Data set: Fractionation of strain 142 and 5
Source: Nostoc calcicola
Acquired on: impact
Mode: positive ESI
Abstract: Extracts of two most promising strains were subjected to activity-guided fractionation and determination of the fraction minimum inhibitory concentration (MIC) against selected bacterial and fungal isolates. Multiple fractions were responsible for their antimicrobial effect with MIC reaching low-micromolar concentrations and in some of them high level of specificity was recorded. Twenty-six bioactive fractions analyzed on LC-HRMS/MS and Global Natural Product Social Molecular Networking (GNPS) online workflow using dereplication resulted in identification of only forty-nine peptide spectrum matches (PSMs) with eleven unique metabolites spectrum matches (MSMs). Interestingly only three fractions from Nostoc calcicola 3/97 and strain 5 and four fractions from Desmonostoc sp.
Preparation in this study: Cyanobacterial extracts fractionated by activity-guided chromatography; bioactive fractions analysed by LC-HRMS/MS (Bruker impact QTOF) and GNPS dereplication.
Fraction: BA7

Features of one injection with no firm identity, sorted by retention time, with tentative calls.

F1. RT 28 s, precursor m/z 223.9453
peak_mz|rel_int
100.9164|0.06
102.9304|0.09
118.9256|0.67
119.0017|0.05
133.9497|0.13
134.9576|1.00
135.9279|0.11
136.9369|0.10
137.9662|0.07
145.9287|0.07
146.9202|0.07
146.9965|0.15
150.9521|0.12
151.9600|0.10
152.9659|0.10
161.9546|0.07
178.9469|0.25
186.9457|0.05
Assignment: Likely inorganic or metal-containing ion.

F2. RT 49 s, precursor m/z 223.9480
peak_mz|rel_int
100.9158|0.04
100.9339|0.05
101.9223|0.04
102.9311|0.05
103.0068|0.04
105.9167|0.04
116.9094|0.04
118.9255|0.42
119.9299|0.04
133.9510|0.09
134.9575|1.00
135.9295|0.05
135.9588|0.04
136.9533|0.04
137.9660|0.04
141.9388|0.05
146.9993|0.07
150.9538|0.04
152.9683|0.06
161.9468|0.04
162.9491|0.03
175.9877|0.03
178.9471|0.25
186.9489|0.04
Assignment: Likely inorganic or metal-containing ion.

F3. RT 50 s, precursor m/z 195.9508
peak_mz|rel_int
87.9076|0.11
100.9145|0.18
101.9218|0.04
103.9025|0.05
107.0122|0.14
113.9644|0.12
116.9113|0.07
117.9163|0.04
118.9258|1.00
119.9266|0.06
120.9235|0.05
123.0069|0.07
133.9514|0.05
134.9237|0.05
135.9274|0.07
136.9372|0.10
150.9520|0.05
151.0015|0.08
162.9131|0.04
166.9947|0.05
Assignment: Likely inorganic or metal-containing ion.

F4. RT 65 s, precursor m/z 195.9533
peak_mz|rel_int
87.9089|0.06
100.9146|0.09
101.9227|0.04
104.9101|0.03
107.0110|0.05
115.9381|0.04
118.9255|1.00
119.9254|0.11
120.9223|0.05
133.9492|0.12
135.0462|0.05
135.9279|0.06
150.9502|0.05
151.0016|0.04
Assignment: Likely inorganic or metal-containing ion.

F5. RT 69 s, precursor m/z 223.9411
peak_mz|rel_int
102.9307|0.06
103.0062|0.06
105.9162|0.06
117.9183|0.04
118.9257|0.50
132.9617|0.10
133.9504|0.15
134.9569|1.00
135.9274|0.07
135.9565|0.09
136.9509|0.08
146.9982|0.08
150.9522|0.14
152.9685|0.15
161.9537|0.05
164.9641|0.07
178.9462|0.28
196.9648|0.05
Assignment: Likely inorganic or metal-containing ion.

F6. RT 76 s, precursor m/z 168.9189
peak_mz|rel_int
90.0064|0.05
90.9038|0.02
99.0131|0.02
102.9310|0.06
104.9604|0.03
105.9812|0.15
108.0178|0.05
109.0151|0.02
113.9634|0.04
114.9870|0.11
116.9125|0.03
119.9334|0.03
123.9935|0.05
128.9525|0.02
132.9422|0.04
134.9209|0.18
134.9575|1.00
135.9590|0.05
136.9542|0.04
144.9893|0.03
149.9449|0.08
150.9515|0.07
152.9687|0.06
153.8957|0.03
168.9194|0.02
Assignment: Likely inorganic or metal-containing ion.

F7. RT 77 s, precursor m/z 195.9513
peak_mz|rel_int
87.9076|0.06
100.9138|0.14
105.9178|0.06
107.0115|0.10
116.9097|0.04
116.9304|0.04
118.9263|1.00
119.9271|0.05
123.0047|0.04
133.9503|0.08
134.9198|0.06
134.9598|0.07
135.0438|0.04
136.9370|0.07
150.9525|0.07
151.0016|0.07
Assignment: Likely inorganic or metal-containing ion.

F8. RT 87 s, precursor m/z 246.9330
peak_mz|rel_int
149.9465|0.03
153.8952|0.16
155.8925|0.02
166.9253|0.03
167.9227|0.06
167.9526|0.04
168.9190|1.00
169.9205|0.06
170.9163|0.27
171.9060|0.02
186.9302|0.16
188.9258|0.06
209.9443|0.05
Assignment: Likely inorganic or metal-containing ion.

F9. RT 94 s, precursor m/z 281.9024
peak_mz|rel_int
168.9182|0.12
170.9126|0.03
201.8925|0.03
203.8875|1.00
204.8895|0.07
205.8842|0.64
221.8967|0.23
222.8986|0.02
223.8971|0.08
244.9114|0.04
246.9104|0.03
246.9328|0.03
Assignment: Likely inorganic or metal-containing ion.

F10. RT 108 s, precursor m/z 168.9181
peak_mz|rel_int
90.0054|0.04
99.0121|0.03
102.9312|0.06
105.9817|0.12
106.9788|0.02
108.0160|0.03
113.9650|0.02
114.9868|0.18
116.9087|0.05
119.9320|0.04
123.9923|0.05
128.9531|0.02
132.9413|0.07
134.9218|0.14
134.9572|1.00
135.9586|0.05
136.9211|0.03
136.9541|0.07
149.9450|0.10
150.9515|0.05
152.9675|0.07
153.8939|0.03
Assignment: Likely inorganic or metal-containing ion.

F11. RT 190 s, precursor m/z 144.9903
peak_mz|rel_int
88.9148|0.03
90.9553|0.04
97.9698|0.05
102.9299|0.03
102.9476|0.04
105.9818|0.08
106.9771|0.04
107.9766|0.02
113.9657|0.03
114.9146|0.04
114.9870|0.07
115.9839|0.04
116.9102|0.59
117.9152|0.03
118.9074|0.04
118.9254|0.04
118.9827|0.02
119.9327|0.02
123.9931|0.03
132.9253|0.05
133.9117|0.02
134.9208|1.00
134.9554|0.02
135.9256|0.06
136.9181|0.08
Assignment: Likely inorganic or metal-containing ion.

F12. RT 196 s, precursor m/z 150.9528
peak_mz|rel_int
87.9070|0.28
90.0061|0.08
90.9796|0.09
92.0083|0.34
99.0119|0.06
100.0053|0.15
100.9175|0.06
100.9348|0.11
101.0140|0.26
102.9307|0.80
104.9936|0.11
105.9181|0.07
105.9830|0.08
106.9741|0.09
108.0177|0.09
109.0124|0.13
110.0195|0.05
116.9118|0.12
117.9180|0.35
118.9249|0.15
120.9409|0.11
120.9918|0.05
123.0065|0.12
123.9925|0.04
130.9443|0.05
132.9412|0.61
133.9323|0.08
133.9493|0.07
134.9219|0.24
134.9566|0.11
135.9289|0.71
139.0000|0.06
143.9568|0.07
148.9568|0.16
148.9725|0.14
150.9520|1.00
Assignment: Probably not a sample metabolite as such: iron adduct ion, FeC2H7O2S+.

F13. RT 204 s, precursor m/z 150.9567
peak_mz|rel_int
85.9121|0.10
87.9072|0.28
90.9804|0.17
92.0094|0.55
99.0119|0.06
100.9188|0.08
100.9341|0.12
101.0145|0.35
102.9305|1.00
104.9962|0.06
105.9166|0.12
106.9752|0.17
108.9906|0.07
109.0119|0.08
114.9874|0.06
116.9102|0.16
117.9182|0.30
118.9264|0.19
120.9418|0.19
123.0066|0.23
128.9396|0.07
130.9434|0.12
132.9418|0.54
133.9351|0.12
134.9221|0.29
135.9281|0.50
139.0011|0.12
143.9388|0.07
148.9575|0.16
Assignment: Likely inorganic or metal-containing ion.

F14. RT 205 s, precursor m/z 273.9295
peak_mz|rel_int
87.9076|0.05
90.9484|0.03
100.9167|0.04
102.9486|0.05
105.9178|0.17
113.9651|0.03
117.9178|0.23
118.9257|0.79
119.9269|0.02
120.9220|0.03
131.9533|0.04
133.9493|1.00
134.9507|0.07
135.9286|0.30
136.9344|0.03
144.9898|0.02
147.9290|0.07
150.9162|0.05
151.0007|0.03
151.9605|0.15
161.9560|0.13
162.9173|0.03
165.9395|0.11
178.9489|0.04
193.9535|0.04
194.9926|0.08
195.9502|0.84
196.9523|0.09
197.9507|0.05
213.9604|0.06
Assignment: Likely inorganic or metal-containing ion.

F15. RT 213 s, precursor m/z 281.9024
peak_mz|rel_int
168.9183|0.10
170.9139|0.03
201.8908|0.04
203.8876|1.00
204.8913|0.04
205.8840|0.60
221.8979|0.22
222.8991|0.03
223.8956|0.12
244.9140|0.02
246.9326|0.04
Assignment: Likely inorganic or metal-containing ion.

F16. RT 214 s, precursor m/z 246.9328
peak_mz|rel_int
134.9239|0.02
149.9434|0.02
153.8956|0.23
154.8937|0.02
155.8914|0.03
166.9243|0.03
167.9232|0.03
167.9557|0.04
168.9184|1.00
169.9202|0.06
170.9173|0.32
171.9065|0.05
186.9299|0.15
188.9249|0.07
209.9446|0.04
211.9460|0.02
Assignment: Likely inorganic or metal-containing ion.
